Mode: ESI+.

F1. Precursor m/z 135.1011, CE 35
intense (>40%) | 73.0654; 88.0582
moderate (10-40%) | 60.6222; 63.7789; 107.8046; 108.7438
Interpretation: Tentatively 2-(2-Ethoxyethoxy)ethanol, CCOCCOCCO or a related isomer (C6H14O3, [M+H]+). Elutes at 24.3 min.

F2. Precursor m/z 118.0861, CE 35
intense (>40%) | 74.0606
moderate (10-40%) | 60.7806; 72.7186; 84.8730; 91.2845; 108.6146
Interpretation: Composition C5H12NO2+; not identified further. A better scan would help confirm this. Much of the strong signal is not assigned to this ion. Elutes at 24.4 min.

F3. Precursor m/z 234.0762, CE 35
intense (>40%) | 144.9927 [C3H6NaO3S+]
moderate (10-40%) | 112.0736 [C4H11NNaO+]; 173.0810; 217.1065; 234.0750 [C7H17NNaO4S+ precursor]
faint (<10%) | 111.0440 [C6H7O2+]; 155.0702; 163.0034 [C3H8NaO4S+]; 193.0950
Interpretation: Tentatively C[N+](C)(CCO)CCCS(=O)(=O)[O-] (C7H17NO4S, [M+Na]+). Likely class: Organic sulfonic acids and derivatives. Estimated probability 0.59. Elutes at 24.4 min.
Ranked candidates for C7H17NO4S [M+Na]+: C[N+](C)(CCO)CCCS(=O)(=O)[O-] 59%; none of these 41%

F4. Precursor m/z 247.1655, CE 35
intense (>40%) | 124.0868 [C6H10N3+]
faint (<10%) | 148.0865 [C8H10N3+]; 165.1130 [C8H13N4+]
Interpretation: Tentative composition C12H19N6+. Estimated probability 0.74. Elutes at 24.4 min.

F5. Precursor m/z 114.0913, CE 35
intense (>40%) | 70.0658 [C4H8N+]; 88.0760 [C4H10NO+]
moderate (10-40%) | 75.0656; 78.0461
Interpretation: C6H12NO+; most likely C6H11NO as [M+H]+. No structure assigned. Estimated probability 0.77. Elutes at 24.5 min.
Ranked candidates for C6H11NO [M+H]+: 2,4,5-trimethyl-2,5-dihydro-1,3-oxazole, CC1=NC(C)OC1C 26%; none of these 74%

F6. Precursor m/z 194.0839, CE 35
intense (>40%) | 72.0813 [C4H10N+]; 194.0842 [C7H16NO3S+ precursor]
moderate (10-40%) | 123.0108 [C3H7O3S+]; 147.0800
faint (<10%) | 63.0264 [C2H7S+]; 71.0735; 104.0984; 135.1166; 141.0214; 189.1869
Interpretation: C7H16NO3S+; most likely C7H17NO4S as [M+H-H2O]+. No structure assigned. A better scan would help confirm this. Estimated probability 0.71. Elutes at 24.5 min.
Ranked candidates for C7H17NO4S [M+H-H2O]+: 3-[2-hydroxypropyl(methyl)amino]propane-1-sulfonic acid, CC(O)CN(C)CCCS(=O)(=O)O 32%; none of these 68%

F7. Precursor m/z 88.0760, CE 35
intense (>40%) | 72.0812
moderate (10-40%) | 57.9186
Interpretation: Tentative composition C4H10NO+. Elutes at 24.6 min.

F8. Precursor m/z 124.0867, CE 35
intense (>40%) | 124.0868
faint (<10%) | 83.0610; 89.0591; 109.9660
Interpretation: Composition C6H10N3+; not identified further. A better scan would help confirm this. Elutes at 24.6 min.

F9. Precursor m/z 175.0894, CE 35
intense (>40%) | 88.0219 [C3H6NS+]; 130.0320 [C5H8NOS+]
moderate (10-40%) | 86.0063 [C3H4NS+]
faint (<10%) | 124.0925
Interpretation: Tentatively N,N-dimethylmorpholine-4-carbothioamide, CN(C)C(=S)N1CCOCC1 (C7H14N2OS, [M+H]+). Estimated probability 0.59. Elutes at 24.6 min.
Ranked candidates for C7H14N2OS [M+H]+: N,N-dimethylmorpholine-4-carbothioamide, CN(C)C(=S)N1CCOCC1 59%; none of these 41%

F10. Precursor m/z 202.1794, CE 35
intense (>40%) | 202.1797 [C11H24NO2+ precursor]
moderate (10-40%) | 102.0915 [C5H12NO+]
faint (<10%) | 62.0605 [C2H8NO+]; 85.0651 [C5H9O+]; 152.1180
Interpretation: Likely 4-Hydroxy-1-(2-hydroxyethyl)-2,2,6,6-tetramethylpiperidine, CC1(C)CC(O)CC(C)(C)N1CCO (C11H23NO2, [M+H]+). Likely class: Piperidines. Estimated probability 0.78. Elutes at 24.7 min.
Ranked candidates for C11H23NO2 [M+H]+: 4-Hydroxy-1-(2-hydroxyethyl)-2,2,6,6-tetramethylpiperidine, CC1(C)CC(O)CC(C)(C)N1CCO 78%; 1-(2-hydroxyethyl)-2,2,5,6-tetramethylpiperidin-4-ol, CC1C(O)CC(C)(C)N(CCO)C1C 4%; 1-(2-hydroxyethyl)-2,2,5,5-tetramethylpiperidin-4-ol, CC1(C)CN(CCO)C(C)(C)CC1O 4%; none of these 14%

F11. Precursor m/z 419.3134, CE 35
intense (>40%) | 71.0860 [C5H11+]; 85.1016 [C6H13+]; 149.0229 [C8H5O3+]
moderate (10-40%) | 57.0706 [C4H9+]
faint (<10%) | 253.8438; 277.1043; 295.2173; 350.7206
Interpretation: C26H43O4+; most likely C26H42O4 as [M+H]+. No structure assigned. Likely class: Benzene and substituted derivatives. Estimated probability 0.98. Elutes at 24.7 min.
Ranked candidates for C26H42O4 [M+H]+: Diisononyl phthalate, CC(C)CCCCCCOC(=O)c1ccccc1C(=O)OCCCCCCC(C)C 30%; Bis(3,5,5-trimethylhexyl) phthalate, CC(CCOC(=O)c1ccccc1C(=O)OCCC(C)CC(C)(C)C)CC(C)(C)C 5%; bis(2,4-dimethylheptyl) benzene-1,2-dicarboxylate, CCCC(C)CC(C)COC(=O)c1ccccc1C(=O)OCC(C)CC(C)CCC 3%; none of these 62%

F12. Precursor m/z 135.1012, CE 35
intense (>40%) | 73.0652 [C4H9O+]; 88.0582
moderate (10-40%) | 89.0600
Interpretation: Tentatively 2-(2-Ethoxyethoxy)ethanol, CCOCCOCCO or a related isomer (C6H14O3, [M+H]+). Likely class: Organooxygen compounds. Estimated probability 0.52. Elutes at 24.7 min.
Ranked candidates for C6H14O3 [M+H]+: 2-(2-Ethoxyethoxy)ethanol, CCOCCOCCO 48%; none of these 52%

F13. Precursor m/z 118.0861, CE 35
intense (>40%) | 74.0606 [C3H8NO+]
moderate (10-40%) | 53.4304; 73.1534; 99.1455
Interpretation: Composition C5H12NO2+; not identified further. A better scan would help confirm this. Estimated probability 0.97. Elutes at 24.8 min.

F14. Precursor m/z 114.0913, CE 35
intense (>40%) | 70.0662 [C4H8N+]
moderate (10-40%) | 66.0962; 70.0628; 88.0765 [C4H10NO+]
Interpretation: Composition C6H12NO+; not identified further. Estimated probability 0.94. Elutes at 24.9 min.
Ranked candidates for C6H13NO2 [M+H-H2O]+: 4-(2-Hydroxyethyl)morpholine, OCCN1CCOCC1 26%; none of these 74%

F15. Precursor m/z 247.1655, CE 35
intense (>40%) | 124.0868 [C6H10N3+]
faint (<10%) | 148.0866 [C8H10N3+]; 165.1133 [C8H13N4+]
Interpretation: Tentative composition C12H19N6+. Estimated probability 0.74. Elutes at 24.9 min.

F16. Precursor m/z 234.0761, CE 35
intense (>40%) | 144.9927 [C3H6NaO3S+]
moderate (10-40%) | 112.0736 [C4H11NNaO+]; 173.0812; 217.1071; 234.0749 [C7H17NNaO4S+ precursor]
faint (<10%) | 155.0702; 163.0033 [C3H8NaO4S+]; 193.0949
Interpretation: Tentatively C[N+](C)(CCO)CCCS(=O)(=O)[O-] (C7H17NO4S, [M+Na]+). Likely class: Organic sulfonic acids and derivatives. Estimated probability 0.59. Elutes at 24.9 min.
Ranked candidates for C7H17NO4S [M+Na]+: C[N+](C)(CCO)CCCS(=O)(=O)[O-] 59%; none of these 41%

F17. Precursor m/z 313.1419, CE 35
intense (>40%) | 91.0546 [C7H7+]; 149.0230 [C8H5O3+]
faint (<10%) | 193.1333
Interpretation: Likely Benzyl butyl phthalate, CCCCOC(=O)c1ccccc1C(=O)OCc1ccccc1 or a close isomer (C19H20O4, [M+H]+). Likely class: Benzene and substituted derivatives. Estimated probability 0.86. Elutes at 24.9 min.
Ranked candidates for C19H20O4 [M+H]+: Benzyl butyl phthalate, CCCCOC(=O)c1ccccc1C(=O)OCc1ccccc1 86%; none of these 14%

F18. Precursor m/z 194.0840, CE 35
intense (>40%) | 72.0813 [C4H10N+]; 147.0800; 194.0842 [C7H16NO3S+ precursor]
moderate (10-40%) | 123.0108 [C3H7O3S+]
faint (<10%) | 135.0440; 141.0214; 148.1117
Interpretation: Tentative composition C7H16NO3S+. Estimated probability 0.77. Elutes at 24.9 min.

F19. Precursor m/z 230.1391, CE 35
intense (>40%) | 230.1395 [C12H16N5+ precursor]
faint (<10%) | 107.0602 [C6H7N2+]; 124.0868 [C6H10N3+]; 148.0865 [C8H10N3+]; 149.0820 [C7H9N4+]; 157.1176
Interpretation: Composition C12H16N5+; not identified further. Likely class: Diazines. A better scan would help confirm this. Estimated probability 0.98. Elutes at 25.0 min.

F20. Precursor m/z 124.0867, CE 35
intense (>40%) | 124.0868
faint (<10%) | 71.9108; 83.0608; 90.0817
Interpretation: Composition C6H10N3+; not identified further. A better scan would help confirm this. Elutes at 25.0 min.

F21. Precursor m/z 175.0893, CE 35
intense (>40%) | 88.0219 [C3H6NS+]; 130.0320 [C5H8NOS+]
faint (<10%) | 79.9274; 86.0064 [C3H4NS+]; 140.9068; 175.0906 [C7H15N2OS+ precursor]
Interpretation: Tentatively N,N-dimethylmorpholine-4-carbothioamide, CN(C)C(=S)N1CCOCC1 (C7H14N2OS, [M+H]+). Estimated probability 0.59. Elutes at 25.1 min.
Ranked candidates for C7H14N2OS [M+H]+: N,N-dimethylmorpholine-4-carbothioamide, CN(C)C(=S)N1CCOCC1 59%; none of these 41%

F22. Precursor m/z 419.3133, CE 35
intense (>40%) | 71.0861 [C5H11+]; 149.0230 [C8H5O3+]
moderate (10-40%) | 57.0706 [C4H9+]; 85.1016 [C6H13+]
faint (<10%) | 66.9834; 111.9183; 155.8610; 157.0371; 224.2108; 235.0145; 378.1962
Interpretation: C26H43O4+; most likely C26H42O4 as [M+H]+. No structure assigned. Likely class: Benzene and substituted derivatives. Estimated probability 0.96. Elutes at 25.1 min.
Ranked candidates for C26H42O4 [M+H]+: Diisononyl phthalate, CC(C)CCCCCCOC(=O)c1ccccc1C(=O)OCCCCCCC(C)C 30%; Bis(3,5,5-trimethylhexyl) phthalate, CC(CCOC(=O)c1ccccc1C(=O)OCCC(C)CC(C)(C)C)CC(C)(C)C 5%; bis(2,4-dimethylheptyl) benzene-1,2-dicarboxylate, CCCC(C)CC(C)COC(=O)c1ccccc1C(=O)OCC(C)CC(C)CCC 3%; none of these 62%

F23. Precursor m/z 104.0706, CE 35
intense (>40%) | 86.0604 [C4H8NO+]; 104.0708 [C4H10NO2+ precursor]
moderate (10-40%) | 57.0341 [C3H5O+]
faint (<10%) | 58.0658 [C3H8N+]; 81.1029; 89.9248
Interpretation: Tentatively 3-aminoisobutanoic acid, CC(CN)C(=O)O (C4H9NO2, [M+H]+). Estimated probability 0.62. Elutes at 25.2 min.
Ranked candidates for C4H9NO2 [M+H]+: 3-aminoisobutanoic acid, CC(CN)C(=O)O 62%; none of these 38%

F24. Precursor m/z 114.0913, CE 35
intense (>40%) | 70.0660 [C4H8N+]; 88.0764 [C4H10NO+]
moderate (10-40%) | 53.1014; 81.1280
Interpretation: C6H12NO+; most likely C6H11NO as [M+H]+. No structure assigned. Estimated probability 0.86. Elutes at 25.2 min.
Ranked candidates for C6H13NO2 [M+H-H2O]+: 4-(2-Hydroxyethyl)morpholine, OCCN1CCOCC1 16%; none of these 84%

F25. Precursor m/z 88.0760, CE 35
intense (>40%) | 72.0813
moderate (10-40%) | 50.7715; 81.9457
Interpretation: Tentative composition C4H10NO+. Elutes at 25.3 min.

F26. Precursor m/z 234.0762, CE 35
intense (>40%) | 144.9927 [C3H6NaO3S+]
moderate (10-40%) | 112.0733 [C4H11NNaO+]; 217.1080; 234.0749 [C7H17NNaO4S+ precursor]
faint (<10%) | 155.0702; 173.0814; 193.0959
Interpretation: Tentatively C[N+](C)(CCO)CCCS(=O)(=O)[O-] (C7H17NO4S, [M+Na]+). Likely class: Organic sulfonic acids and derivatives. Estimated probability 0.59. Elutes at 25.3 min.
Ranked candidates for C7H17NO4S [M+Na]+: C[N+](C)(CCO)CCCS(=O)(=O)[O-] 59%; none of these 41%

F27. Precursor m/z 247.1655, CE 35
intense (>40%) | 124.0868 [C6H10N3+]
faint (<10%) | 148.0865 [C8H10N3+]
Interpretation: Tentative composition C12H19N6+. Estimated probability 0.74. Elutes at 25.3 min.

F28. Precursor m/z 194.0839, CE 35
intense (>40%) | 72.0813 [C4H10N+]; 147.0800; 194.0840 [C7H16NO3S+ precursor]
moderate (10-40%) | 123.0109 [C3H7O3S+]
faint (<10%) | 59.0498 [C3H7O+]; 71.0735; 135.0432; 135.1161; 148.1113
Interpretation: C7H16NO3S+; most likely C7H17NO4S as [M+H-H2O]+. No structure assigned. A better scan would help confirm this. Estimated probability 0.71. Elutes at 25.3 min.
Ranked candidates for C7H17NO4S [M+H-H2O]+: 3-[2-hydroxypropyl(methyl)amino]propane-1-sulfonic acid, CC(O)CN(C)CCCS(=O)(=O)O 32%; none of these 68%

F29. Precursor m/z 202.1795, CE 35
intense (>40%) | 202.1795 [C11H24NO2+ precursor]
moderate (10-40%) | 102.0914 [C5H12NO+]
faint (<10%) | 61.0317; 62.0605 [C2H8NO+]; 90.9987; 157.0246
Interpretation: Likely 4-Hydroxy-1-(2-hydroxyethyl)-2,2,6,6-tetramethylpiperidine, CC1(C)CC(O)CC(C)(C)N1CCO (C11H23NO2, [M+H]+). Estimated probability 0.77. Elutes at 25.5 min.
Ranked candidates for C11H23NO2 [M+H]+: 4-Hydroxy-1-(2-hydroxyethyl)-2,2,6,6-tetramethylpiperidine, CC1(C)CC(O)CC(C)(C)N1CCO 77%; none of these 23%

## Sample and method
Source: Mus musculus
Mass spectrometer: Thermo Q Exactive Orbitrap
Study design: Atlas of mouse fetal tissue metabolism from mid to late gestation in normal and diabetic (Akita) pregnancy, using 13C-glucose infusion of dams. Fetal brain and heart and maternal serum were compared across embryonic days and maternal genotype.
This injection: material: fetal brain; time: embryonic day 15; health: normal pregnancy (euglycemic); treatment: 13C-glucose infusion of dam for 3 hours; genotype: wild type dam
Study: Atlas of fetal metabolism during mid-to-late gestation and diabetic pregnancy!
